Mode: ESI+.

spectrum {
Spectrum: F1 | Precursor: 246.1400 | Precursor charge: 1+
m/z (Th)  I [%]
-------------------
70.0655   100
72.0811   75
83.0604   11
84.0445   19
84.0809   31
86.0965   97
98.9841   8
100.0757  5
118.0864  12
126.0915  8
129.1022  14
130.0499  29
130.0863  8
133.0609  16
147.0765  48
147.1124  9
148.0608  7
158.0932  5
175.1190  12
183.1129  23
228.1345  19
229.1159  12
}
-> Fragments with one fitting formula: 83.0604 C4H7N2+. No formula scored well. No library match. RT = 22 s

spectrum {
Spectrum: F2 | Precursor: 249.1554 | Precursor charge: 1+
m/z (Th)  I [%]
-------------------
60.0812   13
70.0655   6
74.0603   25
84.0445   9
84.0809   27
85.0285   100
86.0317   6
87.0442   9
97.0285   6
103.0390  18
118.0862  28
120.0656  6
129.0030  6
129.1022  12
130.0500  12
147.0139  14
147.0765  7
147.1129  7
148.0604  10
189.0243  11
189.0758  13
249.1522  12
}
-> Fragments with one fitting formula: 147.1129 C6H15N2O2+, 147.0765 C5H11N2O3+, 130.0500 C5H8NO3+, 120.0656 C4H10NO3+, 118.0862 C5H12NO2+, 97.0285 C5H5O2+, 84.0809 C5H10N+, 84.0445 C4H6NO+, 74.0603 C3H8NO+, 70.0655 C4H8N+, 60.0812 C3H10N+. Ranked ion formulas (unconfirmed): C9H21N4O4+ 0.16. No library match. RT = 17 s

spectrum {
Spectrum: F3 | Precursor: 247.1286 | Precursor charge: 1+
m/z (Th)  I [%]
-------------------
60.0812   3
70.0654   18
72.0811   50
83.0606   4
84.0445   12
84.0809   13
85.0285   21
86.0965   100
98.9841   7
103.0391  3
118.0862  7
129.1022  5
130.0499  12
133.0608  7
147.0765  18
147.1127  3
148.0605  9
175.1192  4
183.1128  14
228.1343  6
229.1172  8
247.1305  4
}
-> C10H19N2O5+; most likely C10H18N2O5 as [M+H]+. No structure assigned. RT = 21 s.
Candidates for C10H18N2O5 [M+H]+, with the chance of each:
- Ile-Asp, CCC(C)C(N)C(=O)NC(CC(=O)O)C(=O)O: 13%
- Leu-Asp, CC(C)CC(N)C(=O)NC(CC(=O)O)C(=O)O: 11%
- Asp-Ile, CCC(C)C(NC(=O)C(N)CC(=O)O)C(=O)O: 7%
- something else: 69%
Annotated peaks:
- 70.0654 = C4H8N+
- 72.0811 = C4H10N+
- 84.0445 = C4H6NO+
- 84.0809 = C5H10N+
- 85.0285 = C4H5O2+
- 86.0965 = C5H12N+
- 118.0862 = C5H12NO2+
- 129.1022 = C6H13N2O+
- 130.0499 = C5H8NO3+
- 133.0608 = C4H9N2O3+
- 147.0765 = C5H11N2O3+
- 148.0605 = C5H10NO4+
- 183.1128 = C9H15N2O2+
- 247.1305 = precursor

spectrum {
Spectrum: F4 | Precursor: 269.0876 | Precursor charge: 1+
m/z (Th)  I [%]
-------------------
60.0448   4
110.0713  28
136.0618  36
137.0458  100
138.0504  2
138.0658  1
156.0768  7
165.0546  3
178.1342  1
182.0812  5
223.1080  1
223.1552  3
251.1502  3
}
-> Likely Inosine, O=c1nc[nH]c2c1ncn2C1OC(CO)C(O)C1O (C10H12N4O5, [M+H]+). Likely class: Purine nucleosides. RT = 21 s.
Candidates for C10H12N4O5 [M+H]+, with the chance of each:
- Inosine, O=c1nc[nH]c2c1ncn2C1OC(CO)C(O)C1O: 88%
- something else: 12%
Annotated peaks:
- 110.0713 = C5H8N3+
- 137.0458 = C5H5N4O+ (piece *n1cnc2c(=O)nc[nH]c21)
- 156.0768 = C6H10N3O2+
- 182.0812 = C9H12NO3+

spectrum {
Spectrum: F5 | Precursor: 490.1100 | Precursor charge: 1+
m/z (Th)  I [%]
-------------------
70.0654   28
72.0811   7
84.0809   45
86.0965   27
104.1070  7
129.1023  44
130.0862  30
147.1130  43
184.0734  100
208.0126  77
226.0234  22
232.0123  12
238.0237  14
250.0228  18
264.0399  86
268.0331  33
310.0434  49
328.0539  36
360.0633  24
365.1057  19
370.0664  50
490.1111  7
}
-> Fragments with one fitting formula: 147.1130 C6H15N2O2+, 129.1023 C6H13N2O+, 104.1070 C5H14NO+, 86.0965 C5H12N+, 84.0809 C5H10N+, 72.0811 C4H10N+, 70.0654 C4H8N+. Ranked ion formulas (unconfirmed): C22H24N3O6S2+ 0.13. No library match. RT = 19 s

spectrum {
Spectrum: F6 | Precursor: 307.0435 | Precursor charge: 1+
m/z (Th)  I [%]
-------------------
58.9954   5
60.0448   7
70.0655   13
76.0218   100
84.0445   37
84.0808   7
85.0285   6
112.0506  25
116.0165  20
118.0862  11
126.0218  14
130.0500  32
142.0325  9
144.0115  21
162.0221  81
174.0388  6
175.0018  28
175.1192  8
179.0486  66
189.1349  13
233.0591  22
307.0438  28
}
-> Composition C10H12KN4O5+; not identified further. Another ion of the same compound would help confirm this. RT = 17 s

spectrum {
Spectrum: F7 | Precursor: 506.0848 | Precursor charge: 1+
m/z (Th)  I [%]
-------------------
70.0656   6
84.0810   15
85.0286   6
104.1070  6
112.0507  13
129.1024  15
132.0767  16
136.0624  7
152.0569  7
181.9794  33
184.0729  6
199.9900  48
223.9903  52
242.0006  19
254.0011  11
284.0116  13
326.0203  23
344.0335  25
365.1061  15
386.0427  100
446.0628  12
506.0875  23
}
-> Precursor loses C2H4O2 to 446.0628, C6H10O5 to 344.0335, C6H12O6 to 326.0203, C12H20O10 to 181.9794. Fragments with one fitting formula: 129.1024 C6H13N2O+, 104.1070 C5H14NO+, 85.0286 C4H5O2+, 84.0810 C5H10N+, 70.0656 C4H8N+. No formula scored well. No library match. RT = 19 s

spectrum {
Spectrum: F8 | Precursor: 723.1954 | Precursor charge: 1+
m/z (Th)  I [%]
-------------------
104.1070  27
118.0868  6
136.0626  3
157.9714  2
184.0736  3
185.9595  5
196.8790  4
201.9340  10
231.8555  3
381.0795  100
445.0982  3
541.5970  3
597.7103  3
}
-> Fragments with one fitting formula: 118.0868 C5H12NO2+, 104.1070 C5H14NO+. No formula scored well. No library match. RT = 16 s

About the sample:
Species: Mus musculus
Acquired on: Q Exactive
Preparation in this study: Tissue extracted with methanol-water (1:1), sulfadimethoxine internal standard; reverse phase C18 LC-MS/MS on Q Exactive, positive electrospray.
Material: stomach
Method: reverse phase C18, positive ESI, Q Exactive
Extract: methanol-water (1:1)
Study: ABX 3D Mouse Plates 1-16
